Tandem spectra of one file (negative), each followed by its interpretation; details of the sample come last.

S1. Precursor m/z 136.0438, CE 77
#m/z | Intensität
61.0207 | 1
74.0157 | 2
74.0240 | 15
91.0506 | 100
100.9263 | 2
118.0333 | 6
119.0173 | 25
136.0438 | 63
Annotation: Best ion formula, uncertain: C4H10NO2S-. RT 704 s.

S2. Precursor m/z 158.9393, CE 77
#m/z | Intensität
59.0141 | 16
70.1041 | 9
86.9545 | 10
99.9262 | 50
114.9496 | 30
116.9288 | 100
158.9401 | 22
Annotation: Likely inorganic or metal-containing ion. Estimated probability 0.80. RT 704 s.

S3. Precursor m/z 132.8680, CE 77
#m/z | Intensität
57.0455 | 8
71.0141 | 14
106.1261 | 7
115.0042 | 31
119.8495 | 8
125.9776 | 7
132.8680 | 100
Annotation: No formula scored well. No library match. The spectrum may be mixed. RT 704 s.

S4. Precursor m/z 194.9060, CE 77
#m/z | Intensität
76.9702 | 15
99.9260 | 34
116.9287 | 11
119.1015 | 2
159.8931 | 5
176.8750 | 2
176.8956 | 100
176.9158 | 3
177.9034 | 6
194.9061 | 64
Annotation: Likely inorganic or metal-containing ion. Estimated probability 0.80. RT 705 s.

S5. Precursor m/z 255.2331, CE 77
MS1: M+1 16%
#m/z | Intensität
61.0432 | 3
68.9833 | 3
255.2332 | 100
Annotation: Best ion formula, uncertain: C16H31O2-. A better scan would help confirm this. RT 705 s.

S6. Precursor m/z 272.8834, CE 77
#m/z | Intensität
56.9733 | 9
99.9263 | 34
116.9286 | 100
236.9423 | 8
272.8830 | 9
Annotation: Likely inorganic or metal-containing ion. A better scan would help confirm this. Estimated probability 0.78. RT 705 s.

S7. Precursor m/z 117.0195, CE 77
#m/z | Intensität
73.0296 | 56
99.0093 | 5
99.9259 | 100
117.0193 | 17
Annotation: [M-H]- of C4H6O4; best candidate, uncertain: Succinic acid, O=C(O)CCC(=O)O. The spectrum may be mixed. RT 706 s.

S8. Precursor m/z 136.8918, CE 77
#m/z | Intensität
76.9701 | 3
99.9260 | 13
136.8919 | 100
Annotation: Likely inorganic or metal-containing ion. A better scan would help confirm this. Estimated probability 0.76. RT 706 s.

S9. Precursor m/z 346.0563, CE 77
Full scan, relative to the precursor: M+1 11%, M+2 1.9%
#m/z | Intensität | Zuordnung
78.9592 | 100 | O3P- metaphosphate
96.9699 | 23 | H2O4P- dihydrogen phosphate
121.1343 | 5 | 
134.0475 | 11 | C5H4N5- deprotonated adenine
346.0569 | 10 | C10H13N5O7P- (precursor)
Annotation: Likely adenosine 5'-monophosphate, Nc1ncnc2c1ncn2C1OC(COP(=O)(O)O)C(O)C1O (C10H14N5O7P, [M-H]-). Likely class: Purine nucleotides. Estimated probability 0.86. RT 706 s.
Chance of each structure for C10H14N5O7P [M-H]-: 0.86 adenosine 5'-monophosphate, Nc1ncnc2c1ncn2C1OC(COP(=O)(O)O)C(O)C1O | 0.14 not listed

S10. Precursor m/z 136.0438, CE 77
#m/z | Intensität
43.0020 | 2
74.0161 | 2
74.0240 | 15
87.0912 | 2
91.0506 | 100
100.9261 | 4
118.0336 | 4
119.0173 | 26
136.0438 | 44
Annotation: Best ion formula, uncertain: C4H10NO2S-. RT 707 s.

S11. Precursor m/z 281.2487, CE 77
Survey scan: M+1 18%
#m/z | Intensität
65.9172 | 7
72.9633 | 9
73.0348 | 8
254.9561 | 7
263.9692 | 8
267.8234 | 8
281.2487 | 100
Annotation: Best ion formula, uncertain: C18H33O2-. RT 707 s.

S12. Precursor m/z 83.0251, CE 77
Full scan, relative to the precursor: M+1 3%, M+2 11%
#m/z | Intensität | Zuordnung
41.0146 | 42 | 
42.9017 | 7 | 
68.0018 | 10 | C2N2O-•
83.0253 | 100 | C3H3N2O- (precursor)
Annotation: Likely formula C3H4N2O ([M-H]-, ion C3H3N2O-). Estimated probability 0.78. RT 707 s.
Chance of each structure for C3H4N2O [M-H]-: 0.28 1,3-Dihydroimidazol-2-one, O=c1[nH]cc[nH]1 | 0.04 Cyanoacetamide, N#CCC(N)=O | 0.68 not listed

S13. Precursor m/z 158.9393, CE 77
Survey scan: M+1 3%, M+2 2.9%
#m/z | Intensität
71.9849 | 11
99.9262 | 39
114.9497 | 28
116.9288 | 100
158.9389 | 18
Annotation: Likely metal adduct ion. Estimated probability 0.82. RT 707 s.

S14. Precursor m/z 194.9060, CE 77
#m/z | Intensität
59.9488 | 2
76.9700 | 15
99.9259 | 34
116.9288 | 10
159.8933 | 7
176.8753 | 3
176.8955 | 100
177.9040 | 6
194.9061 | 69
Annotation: Likely inorganic or metal-containing ion. Estimated probability 0.80. RT 708 s.

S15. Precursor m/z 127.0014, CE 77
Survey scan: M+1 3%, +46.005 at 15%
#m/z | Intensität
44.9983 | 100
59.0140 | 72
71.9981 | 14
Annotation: Likely salt cluster ion: C3H4O4Na-. A better scan would help confirm this. Estimated probability 0.95. RT 708 s.

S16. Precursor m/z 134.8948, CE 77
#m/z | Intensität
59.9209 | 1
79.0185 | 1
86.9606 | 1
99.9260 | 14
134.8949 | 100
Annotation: Likely inorganic or metal-containing ion. Estimated probability 0.65. RT 709 s.

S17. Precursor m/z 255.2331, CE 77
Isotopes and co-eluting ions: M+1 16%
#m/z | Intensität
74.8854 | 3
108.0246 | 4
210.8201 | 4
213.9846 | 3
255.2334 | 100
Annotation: Composition C16H31O2-; not identified further. RT 709 s.

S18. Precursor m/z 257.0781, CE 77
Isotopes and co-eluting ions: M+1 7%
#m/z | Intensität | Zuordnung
75.9720 | 18 | 
87.9412 | 17 | 
128.0354 | 100 | C5H6NO3-
206.1951 | 20 | 
208.9244 | 17 | 
213.0887 | 22 | C9H13N2O4- (CO2 lost)
Annotation: Best ion formula, uncertain: C10H13N2O6-. Likely class: Carboxylic acids and derivatives. Estimated probability 0.87. RT 709 s.

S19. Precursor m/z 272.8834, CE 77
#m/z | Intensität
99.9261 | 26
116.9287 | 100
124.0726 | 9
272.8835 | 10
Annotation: Likely inorganic or metal-containing ion. A better scan would help confirm this. Estimated probability 0.78. RT 709 s.

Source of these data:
Organism or sample type: Escherichia coli
Acquired on: Thermo Orbitrap Exploris 240
Dose: 4x MIC
Strain: clinical isolate
Time: 0 h
Material: bacterial cell pellet
Title: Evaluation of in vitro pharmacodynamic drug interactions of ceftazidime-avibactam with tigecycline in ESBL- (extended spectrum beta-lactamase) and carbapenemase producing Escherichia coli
